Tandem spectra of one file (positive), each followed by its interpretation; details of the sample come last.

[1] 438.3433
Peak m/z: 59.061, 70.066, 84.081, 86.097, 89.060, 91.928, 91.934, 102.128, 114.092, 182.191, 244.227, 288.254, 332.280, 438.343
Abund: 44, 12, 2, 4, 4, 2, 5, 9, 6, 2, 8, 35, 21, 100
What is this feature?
C22H48NO7+; most likely C22H47NO7 as [M+H]+. No structure assigned. Confidence 0.75. Eluted at 1.8 min.
Annotated peaks: 438.343 C22H48NO7+ precursor | 332.280 C18H38NO4+ | 288.254 C16H34NO3+ | 244.227 C14H30NO2+ | 182.191 C12H24N+ | 114.092 C6H12NO+ | 102.128 C6H16N+ | 89.060 C4H9O2+ | 86.097 C5H12N+ | 84.081 C5H10N+ | 70.066 C4H8N+
Ranked candidates for C22H47NO7 [M+H]+: CCCCCCCCN(CCOCCOCCO)CCOCCOCCOCCO (in silico), p=0.19 | other, p=0.81

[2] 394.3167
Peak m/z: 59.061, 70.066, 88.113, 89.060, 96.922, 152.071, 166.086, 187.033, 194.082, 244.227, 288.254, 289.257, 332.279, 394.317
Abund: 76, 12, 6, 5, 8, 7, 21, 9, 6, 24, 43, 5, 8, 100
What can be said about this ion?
C20H44NO6+; most likely C20H43NO6 as [M+H]+. No structure assigned. Confidence 0.79. Eluted at 1.8 min.
Annotated peaks: 394.317 C20H44NO6+ precursor | 332.279 C18H38NO4+ loss of C2H6O2 | 288.254 C16H34NO3+ | 244.227 C14H30NO2+ | 166.086 C9H12NO2+ | 152.071 C8H10NO2+ | 89.060 C4H9O2+ | 88.113 C5H14N+ | 70.066 C4H8N+
Ranked candidates for C20H43NO6 [M+H]+: CCCCCCCCN(CCOCCOCCO)CCOCCOCCO (in silico), p=0.15 | CCCCCCCCN(CCOCCO)CCOCCOCCOCCO (in silico), p=0.04 | other, p=0.81

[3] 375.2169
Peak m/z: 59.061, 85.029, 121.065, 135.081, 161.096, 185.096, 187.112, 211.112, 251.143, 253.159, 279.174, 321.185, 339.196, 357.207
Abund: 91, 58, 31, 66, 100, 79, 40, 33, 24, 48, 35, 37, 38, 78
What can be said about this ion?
[M+H]+ of C22H30O5; best candidate, uncertain: methylprednisolone, CC1CC2C(C(O)CC3(C)C2CCC3(O)C(=O)CO)C2(C)C=CC(=O)C=C12. Likely class: Steroids and steroid derivatives. Confidence 0.58. Eluted at 1.8 min.
Annotated peaks: 357.207 C22H29O4+ loss of H2O | 339.196 C22H27O3+ loss of 2 H2O | 321.185 C22H25O2+ loss of 3 H2O | 279.174 C20H23O+ loss of C2H8O4 | 253.159 C18H21O+ | 211.112 C15H15O+ | 187.112 C13H15O+ | 185.096 C13H13O+ | 161.096 C11H13O+ | 135.081 C9H11O+ | 121.065 C8H9O+ | 85.029 C4H5O2+
Ranked candidates for C22H30O5 [M+H]+: methylprednisolone, CC1CC2C(C(O)CC3(C)C2CCC3(O)C(=O)CO)C2(C)C=CC(=O)C=C12, p=0.58 | C=C1CC2(C)C(=CC1=O)CCC1C2C(O)CC2(C)C1CCC2(O)C(=O)CO, p=0.09 | CC1=CC(=O)C=C2CCC3C(C(O)CC4(C)C3CCC4(O)C(=O)CO)C12C, p=0.05 | other, p=0.28

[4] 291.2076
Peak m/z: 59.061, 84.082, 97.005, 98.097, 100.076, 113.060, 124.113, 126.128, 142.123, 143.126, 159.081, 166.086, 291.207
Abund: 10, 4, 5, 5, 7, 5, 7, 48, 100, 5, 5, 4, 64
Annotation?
C17H27N2O2+; most likely C17H26N2O2 as [M+H]+. No structure assigned. Confidence 0.84. Eluted at 1.8 min.
Annotated peaks: 291.207 C17H27N2O2+ precursor | 166.086 C9H12NO2+ | 159.081 C11H11O+ | 142.123 C8H16NO+ | 126.128 C8H16N+ | 124.113 C8H14N+ | 113.060 C6H9O2+ | 100.076 C5H10NO+ | 98.097 C6H12N+ | 84.082 C5H10N+ | 59.061 C2H7N2+
Ranked candidates for C17H26N2O2 [M+H]+: 3-Hydroxy Ropivacaine, CCCN1CCCCC1C(=O)Nc1c(C)ccc(O)c1C, p=0.09 | CCC[N+]1([O-])CCCCC1C(=O)Nc1c(C)cccc1C (in silico), p=0.04 | other, p=0.87

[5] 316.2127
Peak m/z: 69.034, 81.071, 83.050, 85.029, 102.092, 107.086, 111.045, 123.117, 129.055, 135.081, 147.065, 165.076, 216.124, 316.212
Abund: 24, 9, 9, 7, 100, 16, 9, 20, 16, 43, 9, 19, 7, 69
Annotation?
Best ion formula, uncertain: C16H30NO5+. Confidence 0.59. Eluted at 1.8 min.
Annotated peaks: 316.212 C16H30NO5+ precursor | 216.124 C10H18NO4+ | 165.076 C6H13O5+ | 147.065 C6H11O4+ | 135.081 C9H11O+ | 129.055 C6H9O3+ | 123.117 C9H15+ | 111.045 C6H7O2+ | 107.086 C8H11+ | 102.092 C5H12NO+ | 85.029 C4H5O2+ | 83.050 C5H7O+ | 81.071 C6H9+ | 69.034 C4H5O+
Ranked candidates for C16H29NO5 [M+H]+: COC(=O)CCC(=O)OCCN1C(C)(C)CC(O)CC1(C)C, p=0.26 | other, p=0.74

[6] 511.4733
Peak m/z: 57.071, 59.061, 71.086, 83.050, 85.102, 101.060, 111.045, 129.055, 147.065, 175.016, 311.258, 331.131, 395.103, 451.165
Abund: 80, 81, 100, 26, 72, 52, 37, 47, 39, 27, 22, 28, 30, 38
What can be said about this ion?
Best ion formula, uncertain: C32H63O4+. Confidence 0.72. Eluted at 1.8 min.
Annotated peaks: 311.258 C19H35O3+ | 147.065 C6H11O4+ | 129.055 C6H9O3+ | 111.045 C6H7O2+ | 101.060 C5H9O2+ | 85.102 C6H13+ | 83.050 C5H7O+ | 71.086 C5H11+ | 57.071 C4H9+

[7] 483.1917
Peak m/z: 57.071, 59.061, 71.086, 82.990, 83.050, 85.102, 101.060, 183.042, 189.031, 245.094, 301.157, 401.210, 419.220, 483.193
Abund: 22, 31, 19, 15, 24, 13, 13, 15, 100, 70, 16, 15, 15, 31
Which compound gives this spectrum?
Likely metal adduct ion. Confidence 0.58. Eluted at 1.8 min.

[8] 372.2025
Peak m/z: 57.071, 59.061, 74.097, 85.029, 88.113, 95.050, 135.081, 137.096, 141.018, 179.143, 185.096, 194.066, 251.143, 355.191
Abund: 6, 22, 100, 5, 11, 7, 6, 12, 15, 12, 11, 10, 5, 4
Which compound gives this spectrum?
Composition C18H30NO7+; not identified further. A better scan would help confirm this. Confidence 0.95. Eluted at 1.8 min.
Annotated peaks: 194.066 C6H12NO6+ | 185.096 C13H13O+ | 179.143 C12H19O+ | 141.018 C6H5O4+ | 137.096 C9H13O+ | 135.081 C9H11O+ | 95.050 C6H7O+ | 85.029 C4H5O2+ | 57.071 C4H9+

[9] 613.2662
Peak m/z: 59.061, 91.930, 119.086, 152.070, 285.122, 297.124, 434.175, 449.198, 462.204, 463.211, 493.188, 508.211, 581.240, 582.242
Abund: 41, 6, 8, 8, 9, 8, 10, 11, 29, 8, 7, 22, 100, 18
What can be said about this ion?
C34H37N4O7+; most likely C34H36N4O7 as [M+H]+. No structure assigned. Likely class: Tetrapyrroles and derivatives. Confidence 0.84. Eluted at 1.9 min.
Annotated peaks: 581.240 C33H33N4O6+ loss of CH4O | 493.188 C29H25N4O4+ | 462.204 C26H28N3O5+ | 297.124 C17H17N2O3+ | 152.070 C8H10NO2+ | 119.086 C9H11+ | 59.061 C2H7N2+

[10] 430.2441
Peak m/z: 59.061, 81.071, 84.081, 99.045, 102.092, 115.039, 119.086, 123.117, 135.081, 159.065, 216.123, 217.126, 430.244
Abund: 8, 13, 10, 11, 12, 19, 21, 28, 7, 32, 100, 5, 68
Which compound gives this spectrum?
Likely COC(=O)CCC(=O)OCCN1C(C)(C)CC(OC(=O)CCC(=O)OC)CC1(C)C (C21H35NO8, [M+H]+). Likely class: Carboxylic acids and derivatives. Confidence 0.76. Eluted at 1.9 min.
Annotated peaks: 430.244 C21H36NO8+ precursor | 216.123 C10H18NO4+ | 159.065 C7H11O4+ (*CCOC(=O)CCC(=O)OC) | 135.081 C9H11O+ | 123.117 C9H15+ | 119.086 C9H11+ | 115.039 C5H7O3+ (*C(=O)CCC(=O)OC) | 102.092 C5H12NO+ | 99.045 C5H7O2+ | 84.081 C5H10N+ tetrahydropyridinium (piperidine type) | 81.071 C6H9+
Ranked candidates for C21H35NO8 [M+H]+: COC(=O)CCC(=O)OCCN1C(C)(C)CC(OC(=O)CCC(=O)OC)CC1(C)C, p=0.76 | other, p=0.24

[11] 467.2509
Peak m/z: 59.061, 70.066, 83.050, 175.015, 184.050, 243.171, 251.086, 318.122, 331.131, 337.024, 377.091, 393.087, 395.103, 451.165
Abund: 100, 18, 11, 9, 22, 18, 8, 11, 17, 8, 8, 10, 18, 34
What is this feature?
Fragments with one fitting formula: 70.066 C4H8N+, 59.061 C2H7N2+. Eluted at 1.9 min.

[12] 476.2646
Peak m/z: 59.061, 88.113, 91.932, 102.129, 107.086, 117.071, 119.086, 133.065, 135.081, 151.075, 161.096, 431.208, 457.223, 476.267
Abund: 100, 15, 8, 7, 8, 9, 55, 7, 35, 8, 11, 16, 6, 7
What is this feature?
Neutral losses: C2H7N to 431.208. Fragments with one fitting formula: 119.086 C9H11+, 117.071 C9H9+, 107.086 C8H11+, 102.129 C6H16N+, 88.113 C5H14N+, 59.061 C2H7N2+. Eluted at 1.9 min.

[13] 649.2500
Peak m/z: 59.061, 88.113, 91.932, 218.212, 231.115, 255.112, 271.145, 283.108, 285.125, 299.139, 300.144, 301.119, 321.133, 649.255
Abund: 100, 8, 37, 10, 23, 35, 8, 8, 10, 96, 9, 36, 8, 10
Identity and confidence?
Fragments with one fitting formula: 88.113 C5H14N+, 59.061 C2H7N2+. Eluted at 1.9 min.

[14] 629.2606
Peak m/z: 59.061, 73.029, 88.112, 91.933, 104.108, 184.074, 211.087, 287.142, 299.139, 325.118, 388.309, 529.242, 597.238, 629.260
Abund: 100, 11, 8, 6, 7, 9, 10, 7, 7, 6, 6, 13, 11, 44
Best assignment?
Best ion formula, uncertain: C34H37N4O8+. Another ion of the same compound would help confirm this. Confidence 0.50. Eluted at 1.9 min.
Annotated peaks: 629.260 C34H37N4O8+ precursor | 597.238 C33H33N4O7+ loss of CH4O | 299.139 C17H19N2O3+ | 287.142 C16H19N2O3+ | 211.087 C13H11N2O+ | 104.108 C5H14NO+ | 88.112 C5H14N+ | 73.029 C3H5O2+ | 59.061 C2H7N2+

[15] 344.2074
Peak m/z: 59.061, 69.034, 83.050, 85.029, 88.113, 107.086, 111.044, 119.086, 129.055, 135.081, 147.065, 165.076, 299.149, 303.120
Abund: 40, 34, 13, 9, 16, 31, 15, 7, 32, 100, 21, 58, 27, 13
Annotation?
Best ion formula, uncertain: C17H30NO6+. Confidence 0.64. Eluted at 1.9 min.
Annotated peaks: 299.149 C15H23O6+ loss of C2H7N | 165.076 C6H13O5+ | 147.065 C6H11O4+ | 135.081 C9H11O+ | 129.055 C6H9O3+ | 119.086 C9H11+ | 111.044 C6H7O2+ | 107.086 C8H11+ | 85.029 C4H5O2+ | 83.050 C5H7O+ | 69.034 C4H5O+

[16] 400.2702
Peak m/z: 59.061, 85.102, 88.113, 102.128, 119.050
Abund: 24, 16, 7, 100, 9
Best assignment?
Tentative formulas, best first: C22H34N5O2+ (score 0.10, explains 90%). Fragments with one fitting formula: 102.128 C6H16N+, 88.113 C5H14N+, 85.102 C6H13+, 59.061 C2H7N2+. Eluted at 1.9 min.

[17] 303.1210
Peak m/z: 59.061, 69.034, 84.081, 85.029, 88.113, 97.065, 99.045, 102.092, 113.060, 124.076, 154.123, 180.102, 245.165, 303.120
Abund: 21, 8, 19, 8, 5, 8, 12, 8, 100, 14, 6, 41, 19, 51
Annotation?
Fragments with one fitting formula: 88.113 C5H14N+, 85.029 C4H5O2+, 84.081 C5H10N+, 59.061 C2H7N2+. Eluted at 1.9 min.

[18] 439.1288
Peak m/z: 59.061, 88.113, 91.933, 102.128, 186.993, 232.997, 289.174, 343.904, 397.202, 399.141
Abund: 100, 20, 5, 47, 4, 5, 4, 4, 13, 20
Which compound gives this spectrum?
Best ion formula, uncertain: C20H24ClN2O7+. Another ion of the same compound would help confirm this. Confidence 0.71. Eluted at 1.9 min.
Annotated peaks: 232.997 C7H6ClN2O5+ | 186.993 C6H4ClN2O3+ | 102.128 C6H16N+ | 88.113 C5H14N+ | 59.061 C2H7N2+

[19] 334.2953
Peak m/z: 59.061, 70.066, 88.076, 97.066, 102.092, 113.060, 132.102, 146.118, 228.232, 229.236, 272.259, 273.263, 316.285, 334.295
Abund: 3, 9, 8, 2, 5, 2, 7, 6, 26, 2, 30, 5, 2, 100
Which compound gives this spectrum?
[M+H]+ of C18H39NO4; a weak lead is 2-[2-[decyl-[2-(2-hydroxyethoxy)ethyl]amino]ethoxy]ethanol, CCCCCCCCCCN(CCOCCO)CCOCCO or something close to it. Likely class: Organonitrogen compounds. Confidence 0.63. Eluted at 1.9 min.
Annotated peaks: 334.295 C18H40NO4+ precursor | 316.285 C18H38NO3+ loss of H2O | 272.259 C16H34NO2+ loss of C2H6O2 | 228.232 C14H30NO+ | 146.118 C7H16NO2+ | 132.102 C6H14NO2+ | 113.060 C6H9O2+ | 102.092 C5H12NO+ | 97.066 C6H9O+ | 88.076 C4H10NO+ | 70.066 C4H8N+
Ranked candidates for C18H39NO4 [M+H]+: 2-[2-[decyl-[2-(2-hydroxyethoxy)ethyl]amino]ethoxy]ethanol, CCCCCCCCCCN(CCOCCO)CCOCCO, p=0.63 | other, p=0.37

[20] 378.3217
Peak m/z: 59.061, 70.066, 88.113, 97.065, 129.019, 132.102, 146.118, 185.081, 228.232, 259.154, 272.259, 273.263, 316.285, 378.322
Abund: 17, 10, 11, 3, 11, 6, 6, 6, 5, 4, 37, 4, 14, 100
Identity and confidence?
[M+H]+ of C20H43NO5; probably CCCCCCCCCCN(CCOCCO)CCOCCOCCO or a near isomer. Likely class: Organonitrogen compounds. Confidence 0.74. Eluted at 1.9 min.
Annotated peaks: 378.322 C20H44NO5+ precursor | 316.285 C18H38NO3+ loss of C2H6O2 | 272.259 C16H34NO2+ | 228.232 C14H30NO+ | 146.118 C7H16NO2+ | 132.102 C6H14NO2+ | 97.065 C6H9O+ | 88.113 C5H14N+ | 70.066 C4H8N+
Ranked candidates for C20H43NO5 [M+H]+: CCCCCCCCCCN(CCOCCO)CCOCCOCCO, p=0.74 | other, p=0.26

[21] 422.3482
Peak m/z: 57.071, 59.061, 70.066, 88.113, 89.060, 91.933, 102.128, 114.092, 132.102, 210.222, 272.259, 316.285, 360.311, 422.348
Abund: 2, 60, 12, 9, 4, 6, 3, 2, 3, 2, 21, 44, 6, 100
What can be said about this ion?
Best ion formula, uncertain: C22H48NO6+. Confidence 0.61. Eluted at 1.9 min.
Annotated peaks: 422.348 C22H48NO6+ precursor | 360.311 C20H42NO4+ loss of C2H6O2 | 316.285 C18H38NO3+ | 272.259 C16H34NO2+ | 210.222 C14H28N+ | 132.102 C6H14NO2+ | 114.092 C6H12NO+ | 102.128 C6H16N+ | 88.113 C5H14N+ | 70.066 C4H8N+ | 57.071 C4H9+
Ranked candidates: CCCCCCCCCC[N+](CCOCCO)(CCOCCO)CCOCCO as [M]+ (in silico), p=0.13 | CCCCCCCCCCN(CCOCCOCCO)CCOCCOCCO as [M+H]+, p=0.09 | other, p=0.78

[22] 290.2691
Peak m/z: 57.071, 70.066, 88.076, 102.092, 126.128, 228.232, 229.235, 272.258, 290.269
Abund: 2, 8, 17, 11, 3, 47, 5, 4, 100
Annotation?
[M+H]+ of C16H35NO3; probably 2-[decyl-[2-(2-hydroxyethoxy)ethyl]amino]ethanol, CCCCCCCCCCN(CCO)CCOCCO or a near isomer. Confidence 0.71. Eluted at 1.9 min.
Annotated peaks: 290.269 C16H36NO3+ precursor | 272.258 C16H34NO2+ loss of H2O | 228.232 C14H30NO+ loss of C2H6O2 | 126.128 C8H16N+ | 102.092 C5H12NO+ | 88.076 C4H10NO+ | 70.066 C4H8N+ | 57.071 C4H9+
Ranked candidates for C16H35NO3 [M+H]+: 2-[decyl-[2-(2-hydroxyethoxy)ethyl]amino]ethanol, CCCCCCCCCCN(CCO)CCOCCO, p=0.71 | other, p=0.29

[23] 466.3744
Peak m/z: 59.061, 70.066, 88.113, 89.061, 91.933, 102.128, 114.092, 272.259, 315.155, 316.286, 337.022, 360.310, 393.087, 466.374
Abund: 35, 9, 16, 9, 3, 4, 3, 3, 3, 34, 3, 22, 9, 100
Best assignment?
Best ion formula, uncertain: C24H52NO7+. Confidence 0.53. Eluted at 2.0 min.
Annotated peaks: 466.374 C24H52NO7+ precursor | 360.310 C20H42NO4+ | 316.286 C18H38NO3+ | 272.259 C16H34NO2+ | 114.092 C6H12NO+ | 102.128 C6H16N+ | 88.113 C5H14N+ | 70.066 C4H8N+

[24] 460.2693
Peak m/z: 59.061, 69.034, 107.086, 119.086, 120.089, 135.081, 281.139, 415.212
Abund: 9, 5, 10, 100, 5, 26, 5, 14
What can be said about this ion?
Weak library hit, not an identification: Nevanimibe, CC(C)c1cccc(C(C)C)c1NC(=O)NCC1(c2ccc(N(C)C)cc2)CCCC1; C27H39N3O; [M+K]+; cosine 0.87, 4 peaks. Neutral losses: C2H7N to 415.212. Fragments with one fitting formula: 119.086 C9H11+, 107.086 C8H11+, 59.061 C2H7N2+. Eluted at 2.0 min.

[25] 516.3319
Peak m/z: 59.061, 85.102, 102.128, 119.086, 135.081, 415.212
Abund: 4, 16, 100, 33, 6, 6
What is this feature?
Tentative formulas, best first: C30H46NO6+ (score 0.56, explains 83%). If C30H46NO6+: fragments: 415.212 C24H31O6+, 135.081 C9H11O+, 119.086 C9H11+, 102.128 C6H16N+, 85.102 C6H13+. Eluted at 2.0 min.

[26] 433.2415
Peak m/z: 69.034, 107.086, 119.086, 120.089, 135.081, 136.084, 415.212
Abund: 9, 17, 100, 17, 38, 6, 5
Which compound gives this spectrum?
Fragments with one fitting formula: 119.086 C9H11+, 107.086 C8H11+. Eluted at 2.0 min.

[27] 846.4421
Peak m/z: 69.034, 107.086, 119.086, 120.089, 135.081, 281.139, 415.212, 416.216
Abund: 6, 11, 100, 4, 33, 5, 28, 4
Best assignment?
Fragments with one fitting formula: 119.086 C9H11+, 107.086 C8H11+. Eluted at 2.0 min.

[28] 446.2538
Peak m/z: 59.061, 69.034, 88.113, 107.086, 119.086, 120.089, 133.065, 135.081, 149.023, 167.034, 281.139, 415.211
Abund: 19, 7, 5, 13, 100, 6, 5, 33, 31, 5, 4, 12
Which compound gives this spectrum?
C25H36NO6+; most likely C25H32O6 as [M+NH4]+. No structure assigned. A better scan would help confirm this. Confidence 0.84. Eluted at 2.0 min.
Annotated peaks: 415.211 C24H31O6+ loss of CH5N | 281.139 C15H21O5+ | 167.034 C8H7O4+ | 149.023 C8H5O3+ | 135.081 C9H11O+ | 133.065 C9H9O+ | 119.086 C9H11+ | 107.086 C8H11+ | 69.034 C4H5O+
Ranked candidates for C25H32O6 [M+NH4]+: Cc1ccc(C2OC(C(O)CO)C3OC(c4ccc(C)c(C)c4)OC(C)C3O2)cc1C, p=0.12 | Cc1ccc(C2OC3COC(c4ccc(C(C)C)cc4)OC3C(C(O)CO)O2)cc1C, p=0.08 | Cc1ccc(C2OCC3OC(c4ccc(C(C)C)cc4)OC(C(O)CO)C3O2)cc1C, p=0.05 | other, p=0.75

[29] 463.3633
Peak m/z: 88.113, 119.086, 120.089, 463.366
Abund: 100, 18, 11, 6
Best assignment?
Tentative formulas, best first: C26H47N4O3+ (score 0.27, explains 76%). Fragments with one fitting formula: 119.086 C9H11+, 88.113 C5H14N+. Eluted at 2.0 min.

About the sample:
Species: Homo sapiens
Mass spectrometer: Q-Exactive
Preparation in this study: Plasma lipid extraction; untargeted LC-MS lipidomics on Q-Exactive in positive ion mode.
Material: plasma
Method: positive mode LC-MS, Q-Exactive
Clinical group: early-stage lung cancer
Data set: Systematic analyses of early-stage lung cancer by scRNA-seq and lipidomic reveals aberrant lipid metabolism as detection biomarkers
